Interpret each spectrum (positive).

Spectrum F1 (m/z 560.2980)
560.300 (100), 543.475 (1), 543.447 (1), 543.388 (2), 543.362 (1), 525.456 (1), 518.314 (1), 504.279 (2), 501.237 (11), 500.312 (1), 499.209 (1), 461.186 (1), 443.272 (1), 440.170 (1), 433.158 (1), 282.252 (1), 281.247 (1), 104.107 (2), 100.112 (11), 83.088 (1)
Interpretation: By mass alone: 104.107 C5H14NO+, 100.112 C6H14N+. Often a marker: 104.107 (choline); isomers are possible. Observed at 1.7 min.

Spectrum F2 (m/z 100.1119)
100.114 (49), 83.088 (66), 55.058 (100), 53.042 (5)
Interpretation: Composition C6H14N+; not identified further. This scan alone may not settle the call. Observed at 1.9 min.

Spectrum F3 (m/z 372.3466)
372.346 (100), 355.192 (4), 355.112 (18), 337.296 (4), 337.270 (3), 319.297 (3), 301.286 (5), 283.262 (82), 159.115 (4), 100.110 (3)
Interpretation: [M]+ of C22H46NO3; a weak lead is 2-hexadecanoyloxyethyl-(2-hydroxyethyl)-dimethylazanium, CCCCCCCCCCCCCCCC(=O)OCC[N+](C)(C)CCO or something close to it. This scan alone may not settle the call. Confidence 0.64. Observed at 2.0 min.
Peak assignments: m/z 372.346 C22H46NO3+ precursor; m/z 283.262 C18H35O2+ (loss of C4H11NO)
Structure candidates for C22H46NO3 [M]+, most likely first: 2-hexadecanoyloxyethyl-(2-hydroxyethyl)-dimethylazanium, CCCCCCCCCCCCCCCC(=O)OCC[N+](C)(C)CCO (64%); other (36%)

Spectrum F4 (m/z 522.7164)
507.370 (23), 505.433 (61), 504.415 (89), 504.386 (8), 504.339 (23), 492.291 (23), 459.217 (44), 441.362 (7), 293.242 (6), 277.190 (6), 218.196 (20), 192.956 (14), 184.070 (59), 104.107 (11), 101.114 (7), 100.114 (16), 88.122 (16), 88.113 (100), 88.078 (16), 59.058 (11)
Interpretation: By mass alone: 104.107 C5H14NO+, 88.113 C5H14N+. Observed at 2.5 min.

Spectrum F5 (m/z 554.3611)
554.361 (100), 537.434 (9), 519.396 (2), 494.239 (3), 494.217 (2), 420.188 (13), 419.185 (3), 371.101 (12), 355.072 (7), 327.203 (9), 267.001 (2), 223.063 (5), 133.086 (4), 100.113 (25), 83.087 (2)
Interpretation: Reads as siloxane background ion. This scan alone may not settle the call. Confidence 0.93. Observed at 2.8 min.

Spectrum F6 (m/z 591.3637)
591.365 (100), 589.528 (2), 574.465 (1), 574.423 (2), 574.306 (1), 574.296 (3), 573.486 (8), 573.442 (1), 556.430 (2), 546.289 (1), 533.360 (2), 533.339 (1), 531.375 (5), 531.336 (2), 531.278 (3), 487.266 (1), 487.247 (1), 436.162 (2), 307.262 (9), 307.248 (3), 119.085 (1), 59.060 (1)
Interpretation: By mass alone: 119.085 C9H11+, 59.060 C2H7N2+. Observed at 3.2 min.

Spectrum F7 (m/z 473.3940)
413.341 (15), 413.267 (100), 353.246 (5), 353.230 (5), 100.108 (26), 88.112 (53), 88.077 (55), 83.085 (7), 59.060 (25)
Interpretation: By mass alone: 88.112 C5H14N+, 83.085 C6H11+, 59.060 C2H7N2+. Observed at 3.3 min.

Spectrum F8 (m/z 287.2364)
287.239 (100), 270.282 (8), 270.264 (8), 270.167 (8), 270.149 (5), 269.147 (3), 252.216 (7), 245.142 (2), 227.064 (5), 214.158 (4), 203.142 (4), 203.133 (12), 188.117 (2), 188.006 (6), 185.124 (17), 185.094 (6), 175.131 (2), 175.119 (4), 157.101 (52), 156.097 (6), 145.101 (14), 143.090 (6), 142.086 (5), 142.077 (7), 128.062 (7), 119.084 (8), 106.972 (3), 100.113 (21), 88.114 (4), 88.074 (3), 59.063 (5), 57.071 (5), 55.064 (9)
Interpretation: C20H31O+; most likely C20H30O as [M+H]+. No structure assigned. Observed at 3.7 min.

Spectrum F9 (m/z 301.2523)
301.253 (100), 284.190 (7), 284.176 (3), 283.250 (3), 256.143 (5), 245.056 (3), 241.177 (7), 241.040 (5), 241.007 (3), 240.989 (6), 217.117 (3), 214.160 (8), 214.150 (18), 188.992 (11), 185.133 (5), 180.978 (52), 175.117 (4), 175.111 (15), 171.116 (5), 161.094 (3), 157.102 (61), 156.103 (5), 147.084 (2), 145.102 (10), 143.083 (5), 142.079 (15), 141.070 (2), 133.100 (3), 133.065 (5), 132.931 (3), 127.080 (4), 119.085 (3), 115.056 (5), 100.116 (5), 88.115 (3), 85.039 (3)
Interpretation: Best ion formula, uncertain: C21H33O+. Observed at 4.2 min.

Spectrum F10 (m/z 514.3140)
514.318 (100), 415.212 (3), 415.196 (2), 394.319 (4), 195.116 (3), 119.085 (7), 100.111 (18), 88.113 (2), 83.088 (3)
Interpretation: Best ion formula, uncertain: C30H44NO6+. Confidence 0.81. Observed at 5.0 min.
Peak assignments: m/z 514.318 C30H44NO6+ precursor; m/z 415.212 C24H31O6+ (loss of C6H13N); m/z 415.196 C23H29NO6+•; m/z 195.116 C15H15+; m/z 119.085 C9H11+; m/z 100.111 C6H14N+; m/z 88.113 C5H14N+

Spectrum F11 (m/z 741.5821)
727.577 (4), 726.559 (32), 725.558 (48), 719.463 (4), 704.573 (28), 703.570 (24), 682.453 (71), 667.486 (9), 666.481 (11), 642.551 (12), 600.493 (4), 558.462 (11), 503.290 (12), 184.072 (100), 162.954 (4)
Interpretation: Best ion formula, uncertain: C40H83N2NaO6P+. Confidence 0.59. Observed at 5.8 min.
Peak assignments: m/z 725.558 C39H79N2NaO6P+ (loss of CH4)

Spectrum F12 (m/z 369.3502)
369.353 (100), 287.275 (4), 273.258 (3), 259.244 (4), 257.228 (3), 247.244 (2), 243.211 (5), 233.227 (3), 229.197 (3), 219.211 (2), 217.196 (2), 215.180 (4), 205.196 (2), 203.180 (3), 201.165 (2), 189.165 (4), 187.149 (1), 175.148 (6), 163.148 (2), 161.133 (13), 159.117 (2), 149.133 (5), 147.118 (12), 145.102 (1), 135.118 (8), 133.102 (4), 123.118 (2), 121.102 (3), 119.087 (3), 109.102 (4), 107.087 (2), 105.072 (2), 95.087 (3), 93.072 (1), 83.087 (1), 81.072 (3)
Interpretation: [M+H-H2O]+ of C27H46O; a weak lead is Cholesterol, CC(C)CCCC(C)C1CCC2C3CC=C4CC(O)CCC4(C)C3CCC12C or something close to it. Confidence 0.61. Observed at 6.0 min.
Peak assignments: m/z 369.353 C27H45+ precursor; m/z 287.275 C21H35+ (loss of C6H10); m/z 273.258 C20H33+ (loss of C7H12); m/z 243.211 C18H27+; m/z 233.227 C17H29+; m/z 219.211 C16H27+; m/z 217.196 C16H25+; m/z 215.180 C16H23+; m/z 205.196 C15H25+; m/z 203.180 C15H23+; m/z 201.165 C15H21+; m/z 187.149 C14H19+; m/z 175.148 C13H19+; m/z 163.148 C12H19+; m/z 161.133 C12H17+; m/z 159.117 C12H15+; m/z 149.133 C11H17+; m/z 145.102 C11H13+; m/z 135.118 C10H15+; m/z 133.102 C10H13+; m/z 121.102 C9H13+
Structure candidates for C27H46O [M+H-H2O]+, most likely first: Cholesterol, CC(C)CCCC(C)C1CCC2C3CC=C4CC(O)CCC4(C)C3CCC12C (31%); other (69%)

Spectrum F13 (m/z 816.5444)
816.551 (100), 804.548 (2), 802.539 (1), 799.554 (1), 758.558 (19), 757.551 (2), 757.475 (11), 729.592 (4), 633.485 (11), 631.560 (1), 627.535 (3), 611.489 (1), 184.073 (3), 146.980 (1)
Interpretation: Best ion formula, uncertain: C45H80NNaO8P+. Likely class: Glycerophospholipids. Confidence 0.86. Observed at 6.0 min.
Peak assignments: m/z 816.551 C45H80NNaO8P+ precursor; m/z 757.551 C44H79NaO6P+ (loss of CHNO2); m/z 757.475 C42H71NaO8P+ (loss of C3H9N)

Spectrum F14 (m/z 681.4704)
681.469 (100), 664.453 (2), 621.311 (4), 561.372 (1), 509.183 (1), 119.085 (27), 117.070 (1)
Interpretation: By mass alone: 119.085 C9H11+. Ranked ion formulas (unconfirmed): C35H70O10P+ (58% of fragment height). Observed at 6.1 min.

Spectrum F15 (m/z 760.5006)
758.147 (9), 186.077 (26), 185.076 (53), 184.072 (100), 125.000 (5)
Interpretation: Best ion formula, uncertain: C40H77KNNaO6P+. This ion alone may not settle the call. Confidence 0.66. Observed at 6.3 min.

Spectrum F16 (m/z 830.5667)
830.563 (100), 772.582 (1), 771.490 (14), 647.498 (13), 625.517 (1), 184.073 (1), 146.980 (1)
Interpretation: C46H82NNaO8P+; most likely C46H82NO8P as [M+Na]+. No structure assigned. Confidence 0.74. Observed at 6.4 min.
Peak assignments: m/z 830.563 C46H82NNaO8P+ precursor; m/z 771.490 C43H73NaO8P+ (loss of C3H9N)

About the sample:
Organism or sample type: Homo sapiens
Study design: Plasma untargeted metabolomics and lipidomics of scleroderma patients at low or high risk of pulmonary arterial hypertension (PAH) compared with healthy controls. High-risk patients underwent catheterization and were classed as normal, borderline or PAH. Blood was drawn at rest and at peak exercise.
Run details: material: plasma; treatment: peak exercise; clinical group: scleroderma, high risk, normal pulmonary pressures; method: reversed-phase LC-MS, positive mode, QTOF
Title: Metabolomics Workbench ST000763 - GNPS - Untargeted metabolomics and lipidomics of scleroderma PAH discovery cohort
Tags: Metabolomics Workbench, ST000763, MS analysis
